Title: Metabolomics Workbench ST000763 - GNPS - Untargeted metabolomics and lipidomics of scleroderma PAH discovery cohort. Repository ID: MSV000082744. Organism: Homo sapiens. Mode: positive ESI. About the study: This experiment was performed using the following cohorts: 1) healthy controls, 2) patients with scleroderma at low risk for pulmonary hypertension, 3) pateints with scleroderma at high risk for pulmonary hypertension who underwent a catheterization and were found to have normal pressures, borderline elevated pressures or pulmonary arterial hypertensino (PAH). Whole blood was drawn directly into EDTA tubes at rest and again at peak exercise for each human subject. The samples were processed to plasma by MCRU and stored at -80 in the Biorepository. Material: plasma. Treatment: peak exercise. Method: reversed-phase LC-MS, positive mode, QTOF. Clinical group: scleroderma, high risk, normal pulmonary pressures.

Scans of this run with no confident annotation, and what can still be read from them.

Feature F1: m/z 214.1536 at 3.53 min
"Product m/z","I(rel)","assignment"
"214.1551","100","C10H20N3O2+ precursor"
"197.1272","84","C10H17N2O2+ (NH3 lost)"
"113.0346","33","C4H5N2O2+ (C6H15N lost)"
"127.0881","29",""
"155.0826","25","C7H11N2O2+ (C3H9N lost)"
"85.0410","14",""
"127.0360","7",""
"172.9891","7",""
"113.9543","6",""
"59.0657","4",""
"112.9691","4",""
"172.1436","4","C8H18N3O+ (C2H2O lost)"
"131.0825","4","C5H11N2O2+ (C5H9N lost)"
"88.1129","3","C5H14N+ (C5H6N2O2 lost)"
-> Tentative composition C10H20N3O2+.

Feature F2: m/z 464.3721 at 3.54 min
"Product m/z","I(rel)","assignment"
"464.3726","100","C28H50NO4+ precursor"
"74.0975","75","C4H12N+"
"165.0909","64","C10H13O2+"
"429.3730","51",""
"447.2892","39",""
"429.0822","7",""
"341.0165","6",""
"181.0261","5",""
"88.1117","4","C5H14N+"
"447.1136","4",""
"447.3545","4",""
"223.0589","3",""
"207.0295","2",""
"391.2812","2",""
-> Tentative composition C28H50NO4+. A better scan would help confirm this.

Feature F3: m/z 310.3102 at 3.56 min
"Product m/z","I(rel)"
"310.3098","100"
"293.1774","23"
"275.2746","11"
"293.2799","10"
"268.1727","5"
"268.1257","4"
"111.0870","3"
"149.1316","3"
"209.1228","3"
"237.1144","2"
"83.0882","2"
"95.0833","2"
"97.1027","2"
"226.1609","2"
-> Tentative composition C20H40NO+.

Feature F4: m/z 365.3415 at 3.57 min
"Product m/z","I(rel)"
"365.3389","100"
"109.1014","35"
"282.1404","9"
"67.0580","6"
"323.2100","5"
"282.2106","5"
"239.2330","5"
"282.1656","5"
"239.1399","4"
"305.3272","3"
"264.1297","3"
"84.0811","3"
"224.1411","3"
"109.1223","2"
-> Tentative composition C24H45O2+.

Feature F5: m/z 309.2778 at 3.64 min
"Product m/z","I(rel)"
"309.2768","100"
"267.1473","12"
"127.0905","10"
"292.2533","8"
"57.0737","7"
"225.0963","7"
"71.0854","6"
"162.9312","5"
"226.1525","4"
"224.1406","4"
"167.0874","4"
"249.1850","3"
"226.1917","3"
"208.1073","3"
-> Small ions: 71.0854 C5H11+. No formula scored well. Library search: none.

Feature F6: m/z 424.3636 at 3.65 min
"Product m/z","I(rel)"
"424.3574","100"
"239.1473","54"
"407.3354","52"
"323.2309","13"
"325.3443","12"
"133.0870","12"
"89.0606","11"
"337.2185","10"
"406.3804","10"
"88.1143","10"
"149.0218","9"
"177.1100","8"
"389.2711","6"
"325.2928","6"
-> Precursor loses NH3 to 407.3354. Small ions: 89.0606 C4H9O2+. No formula scored well. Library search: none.

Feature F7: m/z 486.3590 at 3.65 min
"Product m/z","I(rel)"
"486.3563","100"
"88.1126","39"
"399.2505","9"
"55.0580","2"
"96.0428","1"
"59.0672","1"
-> Small ions: 88.1126 C5H14N+. Formula candidates: C30H48NO4+ 0.45. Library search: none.

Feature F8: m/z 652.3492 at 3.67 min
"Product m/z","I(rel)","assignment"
"635.3248","100","C34H53O7P2+ (NH3 lost)"
"579.2626","17","C30H45O7P2+ (C4H11N lost)"
"652.3540","15","C34H56NO7P2+ precursor"
"523.2011","11","C26H37O7P2+ (C8H19N lost)"
"467.1392","4",""
"219.1736","3",""
"361.0969","1",""
"241.1973","1",""
"163.1114","1",""
"335.1768","1",""
-> Tentative composition C34H56NO7P2+.

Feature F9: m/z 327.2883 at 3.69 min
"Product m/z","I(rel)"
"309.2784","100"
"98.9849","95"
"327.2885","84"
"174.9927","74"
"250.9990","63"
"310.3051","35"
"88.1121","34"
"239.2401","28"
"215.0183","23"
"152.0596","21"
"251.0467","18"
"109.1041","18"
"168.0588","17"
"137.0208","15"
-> Precursor loses H2O to 309.2784. Small ions: 88.1121 C5H14N+. No formula scored well. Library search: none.

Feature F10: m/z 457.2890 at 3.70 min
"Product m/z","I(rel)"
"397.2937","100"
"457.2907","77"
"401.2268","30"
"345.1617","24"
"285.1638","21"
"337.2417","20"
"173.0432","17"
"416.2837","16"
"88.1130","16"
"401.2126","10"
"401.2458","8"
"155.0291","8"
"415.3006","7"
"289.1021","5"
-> Precursor loses C4H8 to 401.2268. Small ions: 88.1130 C5H14N+. No formula scored well. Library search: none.

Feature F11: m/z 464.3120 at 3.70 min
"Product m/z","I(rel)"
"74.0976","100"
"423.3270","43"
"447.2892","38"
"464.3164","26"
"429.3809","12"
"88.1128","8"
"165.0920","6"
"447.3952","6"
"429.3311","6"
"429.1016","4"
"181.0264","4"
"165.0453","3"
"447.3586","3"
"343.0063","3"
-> Small ions: 165.0920 C10H13O2+, 88.1128 C5H14N+. No formula scored well. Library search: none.

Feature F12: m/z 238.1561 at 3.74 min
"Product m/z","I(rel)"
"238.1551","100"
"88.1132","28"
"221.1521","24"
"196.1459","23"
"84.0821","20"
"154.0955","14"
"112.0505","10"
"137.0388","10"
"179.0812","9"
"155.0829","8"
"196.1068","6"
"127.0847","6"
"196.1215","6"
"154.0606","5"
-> Precursor loses C2H2O to 196.1459. Small ions: 154.0606 C6H8N3O2+, 88.1132 C5H14N+. No formula scored well. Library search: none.

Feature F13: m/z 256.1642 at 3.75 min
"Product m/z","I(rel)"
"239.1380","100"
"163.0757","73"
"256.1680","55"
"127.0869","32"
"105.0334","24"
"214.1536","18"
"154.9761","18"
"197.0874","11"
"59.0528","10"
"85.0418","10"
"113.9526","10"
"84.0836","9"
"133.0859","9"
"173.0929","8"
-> Precursor loses NH3 to 239.1380, C2H2O to 214.1536. Formula candidates: C12H22N3O3+ 0.88. If right, neutral C12H21N3O3, [M+H]+. Under C12H22N3O3+: assigned ions: 239.1380 C12H19N2O3+, 214.1536 C10H20N3O2+, 173.0929 C7H13N2O3+, 163.0757 C10H11O2+, 127.0869 C6H11N2O+, 105.0334 C7H5O+. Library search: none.

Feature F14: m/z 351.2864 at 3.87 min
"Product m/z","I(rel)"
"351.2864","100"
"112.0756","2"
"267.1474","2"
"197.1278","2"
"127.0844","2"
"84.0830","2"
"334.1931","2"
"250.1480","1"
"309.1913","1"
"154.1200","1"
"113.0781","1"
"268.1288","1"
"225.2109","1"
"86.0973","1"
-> Small ions: 86.0973 C5H12N+. No formula scored well. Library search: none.

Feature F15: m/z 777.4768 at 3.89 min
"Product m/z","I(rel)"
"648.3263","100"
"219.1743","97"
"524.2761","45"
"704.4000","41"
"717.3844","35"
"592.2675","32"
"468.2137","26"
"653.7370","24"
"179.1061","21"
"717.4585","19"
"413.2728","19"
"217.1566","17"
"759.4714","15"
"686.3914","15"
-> Precursor loses C2H4O2 to 717.4585. No formula scored well. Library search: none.

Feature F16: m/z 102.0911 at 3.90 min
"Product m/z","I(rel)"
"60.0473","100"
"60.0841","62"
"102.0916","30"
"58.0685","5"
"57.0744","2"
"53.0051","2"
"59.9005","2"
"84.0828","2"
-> Tentative composition C5H12NO+.

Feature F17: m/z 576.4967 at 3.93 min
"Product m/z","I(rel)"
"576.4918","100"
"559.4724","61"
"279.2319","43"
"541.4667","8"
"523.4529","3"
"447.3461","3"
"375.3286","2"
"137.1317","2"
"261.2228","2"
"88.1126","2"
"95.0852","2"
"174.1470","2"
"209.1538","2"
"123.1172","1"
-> Precursor loses NH3 to 559.4724. Formula candidates: C36H66NO4+ 0.89. If right, neutral C36H62O4, [M+NH4]+. Under C36H66NO4+: fragment formulas: 559.4724 C36H63O4+, 523.4529 C36H59O2+, 447.3461 C28H47O4+, 279.2319 C18H31O2+. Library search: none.

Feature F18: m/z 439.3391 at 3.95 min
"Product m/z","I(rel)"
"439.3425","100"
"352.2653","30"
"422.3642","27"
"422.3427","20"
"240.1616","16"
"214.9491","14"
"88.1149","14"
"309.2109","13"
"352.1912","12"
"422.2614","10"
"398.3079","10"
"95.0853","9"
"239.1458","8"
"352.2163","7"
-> Tentative composition C26H47O5+. A better scan would help confirm this.

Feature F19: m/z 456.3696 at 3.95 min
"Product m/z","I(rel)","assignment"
"439.3441","100","C26H47O5+ (NH3 lost)"
"456.3693","60","C26H50NO5+ precursor"
"415.2739","38",""
"351.3273","34","C23H43O2+ (C3H7NO3 lost)"
"333.3136","30","C23H41O+ (C3H9NO4 lost)"
"315.3050","15","C23H39+ (C3H11NO5 lost)"
"361.3110","11","C24H41O2+ (C2H9NO3 lost)"
"421.3339","8","C26H45O4+ (H2O + NH3 lost)"
"395.3478","7",""
"396.2909","6",""
"421.4089","5",""
"414.2675","4",""
"149.1302","4",""
"379.3170","4",""
-> C26H50NO5+; most likely C26H46O5 as [M+NH4]+. No structure assigned.
Chance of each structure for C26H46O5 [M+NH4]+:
CCCCCCCCCCCCCCCCCC=C1CC(CO)(COC(C)=O)OC1=O 0.23
something else 0.77

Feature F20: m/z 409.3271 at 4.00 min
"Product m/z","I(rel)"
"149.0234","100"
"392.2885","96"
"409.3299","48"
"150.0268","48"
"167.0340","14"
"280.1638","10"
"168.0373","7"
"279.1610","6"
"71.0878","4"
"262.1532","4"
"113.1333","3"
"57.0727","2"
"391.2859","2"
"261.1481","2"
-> The ion is C23H46NaO4+. This ion alone may not settle the call.

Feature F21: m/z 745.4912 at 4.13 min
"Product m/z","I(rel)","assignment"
"219.1745","100","C15H23O+"
"745.4888","96","C44H65N4O6+ precursor"
"728.4616","17","C44H62N3O6+ (NH3 lost)"
"163.1119","5","C11H15O+"
"672.4016","3",""
"203.1431","2",""
-> Tentatively CC(C)(C)c1cc(Cn2c(=O)n(Cc3cc(C(C)(C)C)c(O)c(C(C)(C)C)c3)c(=O)n(Cc3cc(C(C)(C)C)c(O)c(C(C)(C)C)c3)c2=O)ccc1O (C44H61N3O6, [M+NH4]+). Likely class: Benzene and substituted derivatives.
Chance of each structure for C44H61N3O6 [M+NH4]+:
CC(C)(C)c1cc(Cn2c(=O)n(Cc3cc(C(C)(C)C)c(O)c(C(C)(C)C)c3)c(=O)n(Cc3cc(C(C)(C)C)c(O)c(C(C)(C)C)c3)c2=O)ccc1O 0.67
something else 0.33

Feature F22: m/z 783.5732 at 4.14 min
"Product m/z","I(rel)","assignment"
"393.2966","100","C22H42NaO4+"
"783.5720","57","C46H80NaO8+ precursor"
"413.2656","42","C24H38NaO4+"
"301.1396","1",""
"663.5557","1",""
-> C46H80NaO8+; most likely C46H80O8 as [M+Na]+. No structure assigned.
Chance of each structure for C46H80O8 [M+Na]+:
CC(CCC(=O)O)C1CCC2C3C(O)CC4CC(OC(=O)CCCCCCCCCCCCCCCCCCCCC(=O)O)CCC4(C)C3CC(O)C12C (in silico) 0.13
something else 0.87

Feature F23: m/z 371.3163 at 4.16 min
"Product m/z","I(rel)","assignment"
"371.3166","100","C22H43O4+ precursor"
"129.0543","69","C6H9O3+"
"111.0453","26",""
"259.1909","22","C14H27O4+ (C8H16 lost)"
"147.0649","21","C6H11O4+"
"241.1807","19","C14H25O3+ (C8H18O lost)"
"101.0619","15",""
"59.0628","11",""
"88.1147","5",""
"71.0871","5",""
"55.0568","5",""
"310.3156","5",""
"57.0720","4",""
"83.0501","4","C5H7O+"
-> The ion is C22H43O4+. A better scan would help confirm this.

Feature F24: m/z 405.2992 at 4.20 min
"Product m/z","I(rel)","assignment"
"405.2986","100","C25H41O4+ precursor"
"149.0228","67","C8H5O3+"
"71.0861","11","C5H11+"
"279.1635","7",""
"275.1674","7",""
"57.0730","6",""
"127.1406","5",""
"167.0343","5","C8H7O4+"
"127.1511","5",""
"85.1016","4","C6H13+"
"113.1344","3",""
"261.1409","3",""
"322.1420","3",""
"88.1102","3",""
-> C25H41O4+; most likely C25H40O4 as [M+H]+. No structure assigned. A better scan would help confirm this.
Chance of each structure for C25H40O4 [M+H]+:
CC(C)CCCCCCOC(=O)c1ccccc1C(=O)OCCCCCC(C)C 0.12
2-O-nonyl 1-O-octyl benzene-1,2-dicarboxylate, CCCCCCCCCOC(=O)c1ccccc1C(=O)OCCCCCCCC 0.04
2-(15-methylhexadecoxycarbonyl)benzoic acid, CC(C)CCCCCCCCCCCCCCOC(=O)c1ccccc1C(=O)O 0.04
2-(14-methylhexadecoxycarbonyl)benzoic acid, CCC(C)CCCCCCCCCCCCCOC(=O)c1ccccc1C(=O)O 0.03
2-O-(6-methylheptyl) 1-O-nonyl benzene-1,2-dicarboxylate, CCCCCCCCCOC(=O)c1ccccc1C(=O)OCCCCCC(C)C 0.03
something else 0.74

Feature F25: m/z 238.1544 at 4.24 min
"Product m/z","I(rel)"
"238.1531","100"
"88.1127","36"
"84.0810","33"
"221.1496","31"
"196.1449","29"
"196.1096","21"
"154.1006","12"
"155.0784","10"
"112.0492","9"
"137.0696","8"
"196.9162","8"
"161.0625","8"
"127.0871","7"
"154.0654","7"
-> Tentative composition C12H20N3O2+. This ion alone may not settle the call.

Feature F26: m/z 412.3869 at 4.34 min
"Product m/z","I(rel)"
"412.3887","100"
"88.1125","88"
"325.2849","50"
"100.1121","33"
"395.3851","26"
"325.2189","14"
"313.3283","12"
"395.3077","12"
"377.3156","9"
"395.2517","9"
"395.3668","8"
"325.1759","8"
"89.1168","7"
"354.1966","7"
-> Small ions: 100.1121 C6H14N+, 88.1125 C5H14N+. No formula scored well. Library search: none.

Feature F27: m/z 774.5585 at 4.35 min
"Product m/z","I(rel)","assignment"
"774.5598","100","C42H81NO9P+ precursor"
"756.5502","73","C42H79NO8P+ (H2O lost)"
"184.0737","18","C5H15NO4P+"
-> Likely the lipid PC 34:2;O (C42H80NO9P, [M+H]+).

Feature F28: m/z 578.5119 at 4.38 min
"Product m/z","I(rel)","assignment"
"561.4860","100","C36H65O4+ (NH3 lost)"
"578.5142","52","C36H68NO4+ precursor"
"543.4811","27","C36H63O3+ (H2O + NH3 lost)"
"525.4640","10","C36H61O2+ (2 H2O + NH3 lost)"
"279.2320","4","C18H31O2+"
"263.2401","3",""
"280.2322","2",""
"307.2563","2",""
"281.2426","2",""
"463.3768","2",""
"88.1124","2",""
"560.4913","2",""
"449.3696","2",""
"293.2487","2",""
-> C36H68NO4+; most likely C36H64O4 as [M+NH4]+. No structure assigned. Likely class: Fatty Acyls.
Chance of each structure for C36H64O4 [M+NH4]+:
CCCCCCC1C=CC(CCCCCCCC(=O)O)C(C=CCCCCCCCC(=O)O)C1CCCCCC 0.30
CCCCCC=CCC1C(CCCCCC)C=CC(CCCCCCCC(=O)O)C1CCCCCCCC(=O)O 0.13
CCCCCC1C=CC(CCCCCCCCC(=O)O)C(C=CCCCCCCCCC(=O)O)C1CCCCC 0.09
something else 0.48

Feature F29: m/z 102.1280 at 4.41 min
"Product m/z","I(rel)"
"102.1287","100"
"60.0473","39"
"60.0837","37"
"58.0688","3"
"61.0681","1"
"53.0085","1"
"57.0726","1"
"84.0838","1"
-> Tentative composition C6H16N+.
